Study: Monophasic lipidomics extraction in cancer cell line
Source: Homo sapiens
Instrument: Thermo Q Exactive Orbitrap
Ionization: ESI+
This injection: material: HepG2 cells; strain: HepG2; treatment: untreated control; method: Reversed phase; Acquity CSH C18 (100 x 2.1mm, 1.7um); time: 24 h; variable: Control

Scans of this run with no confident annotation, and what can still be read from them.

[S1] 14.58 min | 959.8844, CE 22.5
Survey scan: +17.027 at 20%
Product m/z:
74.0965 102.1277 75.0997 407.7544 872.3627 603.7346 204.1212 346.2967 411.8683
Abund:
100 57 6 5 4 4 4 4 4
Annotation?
Fragments with one fitting formula: 102.1277 C6H16N+, 74.0965 C4H12N+. No formula scored well. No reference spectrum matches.

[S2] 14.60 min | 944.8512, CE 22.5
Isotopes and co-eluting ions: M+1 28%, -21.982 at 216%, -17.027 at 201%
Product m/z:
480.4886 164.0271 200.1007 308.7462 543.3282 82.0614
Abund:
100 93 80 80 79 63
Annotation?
Tentative composition C60H112NO6+. The selected precursor is its M+2 isotope peak.

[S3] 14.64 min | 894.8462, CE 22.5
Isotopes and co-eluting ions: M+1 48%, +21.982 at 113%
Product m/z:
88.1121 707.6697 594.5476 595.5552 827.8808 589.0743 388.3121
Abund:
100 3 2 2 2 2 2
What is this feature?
Tentative composition C56H112NO6+.

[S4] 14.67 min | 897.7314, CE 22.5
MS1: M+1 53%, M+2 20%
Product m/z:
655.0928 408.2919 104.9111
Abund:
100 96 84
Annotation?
Ion formula C55H102KO6+; adduct and structure open. Another ion of the same compound would help confirm this.

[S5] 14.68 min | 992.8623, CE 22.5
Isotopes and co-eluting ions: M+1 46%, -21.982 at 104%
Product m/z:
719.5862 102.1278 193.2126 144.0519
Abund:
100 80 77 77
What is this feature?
Tentative composition C62H115NNaO6+. Another ion of the same compound would help confirm this.
Fragment ions: m/z 102.1278 C6H16N+

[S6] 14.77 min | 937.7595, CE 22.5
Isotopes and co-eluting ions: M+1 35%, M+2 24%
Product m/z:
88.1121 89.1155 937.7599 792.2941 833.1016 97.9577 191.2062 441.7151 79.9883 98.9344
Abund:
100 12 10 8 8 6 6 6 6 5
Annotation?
Tentative composition C58H106KO6+. Another ion of the same compound would help confirm this. Much of the strong signal is not assigned to this ion.

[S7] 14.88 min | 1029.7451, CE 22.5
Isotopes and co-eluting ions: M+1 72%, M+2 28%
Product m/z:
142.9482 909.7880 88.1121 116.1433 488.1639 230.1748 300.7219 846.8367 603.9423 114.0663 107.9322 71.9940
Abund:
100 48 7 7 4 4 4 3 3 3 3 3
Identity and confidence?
Fragments with one fitting formula: 116.1433 C7H18N+, 88.1121 C5H14N+. No formula scored well. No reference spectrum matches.

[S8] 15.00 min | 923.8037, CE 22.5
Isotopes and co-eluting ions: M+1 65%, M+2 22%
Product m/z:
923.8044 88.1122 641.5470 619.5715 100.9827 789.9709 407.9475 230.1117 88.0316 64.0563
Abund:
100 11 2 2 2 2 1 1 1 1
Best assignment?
Ion formula C58H108NaO6+; adduct and structure open. Another ion of the same compound would help confirm this.

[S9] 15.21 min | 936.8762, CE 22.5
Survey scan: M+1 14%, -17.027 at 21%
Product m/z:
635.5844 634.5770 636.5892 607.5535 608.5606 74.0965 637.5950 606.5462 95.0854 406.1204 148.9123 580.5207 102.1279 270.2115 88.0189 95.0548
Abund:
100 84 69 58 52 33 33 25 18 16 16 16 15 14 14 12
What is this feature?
Fragments with one fitting formula: 102.1279 C6H16N+, 95.0854 C7H11+, 74.0965 C4H12N+. No formula scored well. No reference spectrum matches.

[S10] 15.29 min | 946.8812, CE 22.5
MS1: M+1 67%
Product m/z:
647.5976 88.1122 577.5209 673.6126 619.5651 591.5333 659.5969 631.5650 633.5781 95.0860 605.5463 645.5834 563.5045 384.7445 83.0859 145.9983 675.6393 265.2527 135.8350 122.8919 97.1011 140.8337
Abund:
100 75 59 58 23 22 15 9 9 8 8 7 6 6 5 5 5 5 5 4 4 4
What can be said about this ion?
Ion formula C60H116NO6+; adduct and structure open. A better scan would help confirm this.
Fragment ions: m/z 83.0859 C6H11+; m/z 95.0860 C7H11+; m/z 97.1011 C7H13+; m/z 265.2527 C18H33O+; m/z 563.5045 C36H67O4+; m/z 577.5209 C37H69O4+; m/z 591.5333 C38H71O4+; m/z 619.5651 C40H75O4+; m/z 631.5650 C41H75O4+; m/z 633.5781 C41H77O4+; m/z 645.5834 C42H77O4+; m/z 647.5976 C42H79O4+; m/z 659.5969 C43H79O4+; m/z 673.6126 C44H81O4+

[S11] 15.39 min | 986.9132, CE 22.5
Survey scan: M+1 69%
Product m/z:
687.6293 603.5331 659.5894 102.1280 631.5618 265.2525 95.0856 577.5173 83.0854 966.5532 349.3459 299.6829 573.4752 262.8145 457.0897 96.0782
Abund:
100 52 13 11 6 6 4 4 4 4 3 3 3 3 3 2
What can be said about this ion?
Ion formula C63H120NO6+; adduct and structure open. Likely class: Glycerolipids. A better scan would help confirm this.
Fragment ions: m/z 95.0856 C7H11+; m/z 265.2525 C18H33O+; m/z 577.5173 C37H69O4+; m/z 603.5331 C39H71O4+; m/z 687.6293 C45H83O4+
